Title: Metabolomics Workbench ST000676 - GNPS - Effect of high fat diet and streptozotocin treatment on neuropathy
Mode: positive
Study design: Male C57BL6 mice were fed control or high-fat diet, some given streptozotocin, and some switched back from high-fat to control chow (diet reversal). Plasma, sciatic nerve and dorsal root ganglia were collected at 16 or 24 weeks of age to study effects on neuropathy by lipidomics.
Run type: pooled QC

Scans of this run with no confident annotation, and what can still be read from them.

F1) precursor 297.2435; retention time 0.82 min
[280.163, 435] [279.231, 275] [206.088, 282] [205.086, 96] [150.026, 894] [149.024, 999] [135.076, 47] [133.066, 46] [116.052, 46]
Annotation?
Tentative composition C18H33O3+. Another ion of the same compound would help confirm this. Much of the strong signal is not assigned to this ion.

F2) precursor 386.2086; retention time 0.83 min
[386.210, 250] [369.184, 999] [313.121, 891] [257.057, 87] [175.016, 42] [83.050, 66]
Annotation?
Tentative composition C19H33NO5P+.
Peaks:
- 386.210 precursor
- 369.184 C19H30O5P+ (NH3 lost)
- 313.121 C15H22O5P+ (C4H11N lost)
- 257.057 C11H14O5P+
- 175.016 C6H8O4P+
- 83.050 C5H7O+

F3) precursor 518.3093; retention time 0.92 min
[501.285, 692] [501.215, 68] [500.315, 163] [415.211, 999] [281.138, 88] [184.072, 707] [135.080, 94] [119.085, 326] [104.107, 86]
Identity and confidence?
Candidate ion formulas, none certain: C27H45NNaO7+ 0.32; C29H44NO7+ 0.25. Small ions: 119.085 C9H11+, 104.107 C5H14NO+.

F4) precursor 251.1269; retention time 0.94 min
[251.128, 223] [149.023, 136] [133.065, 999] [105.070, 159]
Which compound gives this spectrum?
Likely formula C14H18O4 ([M+H]+, ion C14H19O4+). Class: Benzene and substituted derivatives.
Peaks:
- 251.128 precursor
- 149.023 C8H5O3+
- 133.065 C9H9O+
- 105.070 C8H9+

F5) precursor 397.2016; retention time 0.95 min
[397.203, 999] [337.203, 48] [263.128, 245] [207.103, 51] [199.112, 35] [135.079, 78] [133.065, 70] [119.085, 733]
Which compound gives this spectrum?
Composition C24H29O5+; not identified further.
Peaks:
- 397.203 precursor
- 263.128 C15H19O4+
- 199.112 C14H15O+
- 135.079 C9H11O+
- 133.065 C9H9O+
- 119.085 C9H11+
Chance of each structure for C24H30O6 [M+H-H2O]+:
- 21% Dimethyldibenzylidene sorbitol, Cc1ccc(C2OC3COC(c4ccc(C)c(C)c4)OC3C(C(O)CO)O2)cc1C
- 4% Cc1ccc(C)c(C2OC3COC(c4cc(C)ccc4C)OC3C(C(O)CO)O2)c1
- 75% not listed

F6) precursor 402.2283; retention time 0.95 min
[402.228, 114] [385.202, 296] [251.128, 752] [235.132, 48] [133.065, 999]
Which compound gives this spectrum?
Tentative composition C23H32NO5+.
Peaks:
- 402.228 precursor
- 385.202 C23H29O5+ (NH3 lost)
- 251.128 C14H19O4+
- 235.132 C14H19O3+
- 133.065 C9H9O+

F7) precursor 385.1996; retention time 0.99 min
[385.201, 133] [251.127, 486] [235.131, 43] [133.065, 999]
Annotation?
Likely formula C23H28O5 ([M+H]+, ion C23H29O5+).
Peaks:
- 385.201 precursor
- 251.127 C14H19O4+
- 133.065 C9H9O+

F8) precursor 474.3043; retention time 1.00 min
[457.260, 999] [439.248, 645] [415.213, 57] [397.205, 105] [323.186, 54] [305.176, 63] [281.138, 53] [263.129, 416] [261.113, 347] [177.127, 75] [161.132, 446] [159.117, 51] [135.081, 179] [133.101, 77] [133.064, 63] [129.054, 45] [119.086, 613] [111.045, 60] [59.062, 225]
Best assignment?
Small ions: 161.132 C12H17+, 159.117 C12H15+, 133.101 C10H13+, 119.086 C9H11+, 111.045 C6H7O2+.

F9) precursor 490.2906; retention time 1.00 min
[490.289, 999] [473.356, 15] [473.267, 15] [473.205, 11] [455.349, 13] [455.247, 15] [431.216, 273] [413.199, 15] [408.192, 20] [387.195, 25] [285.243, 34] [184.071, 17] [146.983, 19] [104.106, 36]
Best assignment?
A weak lead: LPC 14:0, C22H46NO7P, [M+Na]+.
Peaks:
- 490.289 precursor
- 473.267 C22H43NaO7P+ (NH3 lost)
- 431.216 C19H37NaO7P+ (C3H9N lost)
- 285.243 C17H33O3+
- 104.106 C5H14NO+

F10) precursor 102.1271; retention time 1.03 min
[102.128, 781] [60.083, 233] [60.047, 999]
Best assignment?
Tentative composition C6H16N+.

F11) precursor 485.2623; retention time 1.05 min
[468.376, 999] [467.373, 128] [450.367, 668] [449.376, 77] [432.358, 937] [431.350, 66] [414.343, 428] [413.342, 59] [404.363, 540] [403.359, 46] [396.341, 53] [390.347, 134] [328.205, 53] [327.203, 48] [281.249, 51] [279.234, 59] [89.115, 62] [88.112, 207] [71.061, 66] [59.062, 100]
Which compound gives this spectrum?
Small ions: 88.112 C5H14N+, 71.061 C3H7N2+.

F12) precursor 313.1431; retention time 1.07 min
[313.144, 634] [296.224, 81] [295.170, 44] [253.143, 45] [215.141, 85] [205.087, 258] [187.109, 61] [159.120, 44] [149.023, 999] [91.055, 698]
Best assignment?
Likely Benzyl butyl phthalate, CCCCOC(=O)c1ccccc1C(=O)OCc1ccccc1 or a close isomer (C19H20O4, [M+H]+). Class: Benzene and substituted derivatives.
Peaks:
- 313.144 precursor
- 205.087 C12H13O3+
- 149.023 C8H5O3+
- 91.055 C7H7+
Chance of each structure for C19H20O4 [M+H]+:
- 70% Benzyl butyl phthalate, CCCCOC(=O)c1ccccc1C(=O)OCc1ccccc1
- 30% not listed

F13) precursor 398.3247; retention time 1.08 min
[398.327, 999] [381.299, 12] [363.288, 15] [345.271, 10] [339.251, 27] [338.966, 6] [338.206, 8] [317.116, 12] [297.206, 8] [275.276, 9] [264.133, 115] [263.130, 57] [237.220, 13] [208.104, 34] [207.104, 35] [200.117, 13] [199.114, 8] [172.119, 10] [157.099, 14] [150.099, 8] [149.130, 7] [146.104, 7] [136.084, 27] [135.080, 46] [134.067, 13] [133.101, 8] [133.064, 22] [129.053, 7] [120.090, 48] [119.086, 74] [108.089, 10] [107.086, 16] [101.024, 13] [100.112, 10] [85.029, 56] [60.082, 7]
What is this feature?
Tentative composition C23H44NO4+.

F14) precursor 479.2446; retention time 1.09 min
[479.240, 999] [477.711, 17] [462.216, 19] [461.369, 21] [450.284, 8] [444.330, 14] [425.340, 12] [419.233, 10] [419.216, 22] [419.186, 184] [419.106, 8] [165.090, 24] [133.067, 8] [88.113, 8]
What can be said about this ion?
Tentative composition C27H36NaO6+. This scan alone may not settle the call.

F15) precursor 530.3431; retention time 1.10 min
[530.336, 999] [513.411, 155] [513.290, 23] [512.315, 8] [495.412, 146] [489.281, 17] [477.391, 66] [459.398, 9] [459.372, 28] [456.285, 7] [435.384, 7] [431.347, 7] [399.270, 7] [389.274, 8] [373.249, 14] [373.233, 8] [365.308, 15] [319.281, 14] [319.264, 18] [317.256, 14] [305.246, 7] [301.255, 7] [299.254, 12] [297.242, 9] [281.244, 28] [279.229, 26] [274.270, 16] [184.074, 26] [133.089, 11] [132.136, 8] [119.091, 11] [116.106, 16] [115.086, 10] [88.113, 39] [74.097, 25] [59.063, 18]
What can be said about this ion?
Small ions: 115.086 C5H11N2O+, 88.113 C5H14N+, 74.097 C4H12N+.

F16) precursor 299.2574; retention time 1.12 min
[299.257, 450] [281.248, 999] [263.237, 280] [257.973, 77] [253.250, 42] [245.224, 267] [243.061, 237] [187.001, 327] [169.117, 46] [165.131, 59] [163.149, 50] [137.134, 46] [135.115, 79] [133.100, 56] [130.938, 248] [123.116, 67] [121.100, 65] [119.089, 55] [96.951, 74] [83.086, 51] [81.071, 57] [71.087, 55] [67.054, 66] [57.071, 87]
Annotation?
Likely formula C18H34O3 ([M+H]+, ion C18H35O3+). This scan alone may not settle the call.
Peaks:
- 299.257 precursor
- 281.248 C18H33O2+ (H2O lost)
- 263.237 C18H31O+ (2 H2O lost)
- 163.149 C12H19+
- 133.100 C10H13+
- 83.086 C6H11+
- 67.054 C5H7+
Chance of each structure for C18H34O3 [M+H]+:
- 10% 10-Oxooctadecanoic acid, CCCCCCCCC(=O)CCCCCCCCC(=O)O
- 6% 12-Oxooctadecanoic acid, CCCCCCC(=O)CCCCCCCCCCC(=O)O
- 3% 4-Oxooctadecanoic acid, CCCCCCCCCCCCCCC(=O)CCC(=O)O
- 81% not listed
